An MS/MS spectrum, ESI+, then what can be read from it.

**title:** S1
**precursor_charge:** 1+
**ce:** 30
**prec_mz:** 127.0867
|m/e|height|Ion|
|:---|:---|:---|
|100.076|100|C5H10NO+ (loss of HCN)|
|127.086|7|precursor|
|109.101|6||
END
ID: Likely formula C6H10N2O ([M+H]+, ion C6H11N2O+). RT 61 s.
Candidates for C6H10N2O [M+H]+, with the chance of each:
- 4-Morpholineacetonitrile, N#CCN1CCOCC1 (0.37)
- something else (0.63)

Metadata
Source: Arabidopsis thaliana
Acquired on: Thermo Q Exactive HF hybrid Orbitrap
Material: plant tissue
Method: HILIC amide, positive mode
Dataset: Arabidopsis Nit1 knockout metabolomics
Repository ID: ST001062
